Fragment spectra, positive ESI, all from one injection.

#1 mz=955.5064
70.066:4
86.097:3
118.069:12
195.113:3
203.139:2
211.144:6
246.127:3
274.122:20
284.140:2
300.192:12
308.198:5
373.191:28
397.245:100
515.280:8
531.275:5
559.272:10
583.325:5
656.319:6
Tentative composition C48H76NO18+. What was isolated is the M+1 isotope of that ion. Eluted at 5.1 min.

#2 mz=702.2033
82.894:3
91.897:2
119.049:4
137.060:8 = C8H9O2+
145.029:8 = C9H5O2+
149.060:3
161.060:2
163.039:13 = C9H7O3+
173.195:2
175.039:3
177.055:100 = C10H9O3+
179.070:3
201.054:6 = C12H9O3+
325.108:10 = C19H17O5+
355.116:5
455.097:8 = C23H19O10+
670.259:5
C33H36NO16+; most likely C33H32O16 as [M+NH4]+. No structure assigned. Eluted at 5.1 min.

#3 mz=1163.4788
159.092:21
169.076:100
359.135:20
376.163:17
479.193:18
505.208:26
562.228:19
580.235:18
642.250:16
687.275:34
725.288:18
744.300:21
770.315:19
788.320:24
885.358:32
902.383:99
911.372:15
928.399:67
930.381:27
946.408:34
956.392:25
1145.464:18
Fragments with one fitting formula: 159.092 C10H11N2+. Eluted at 5.0 min.

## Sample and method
Study organism: Viridiplantae
Instrument: Orbitrap Fusion
Setting: botanical garden, adult live plants
Study: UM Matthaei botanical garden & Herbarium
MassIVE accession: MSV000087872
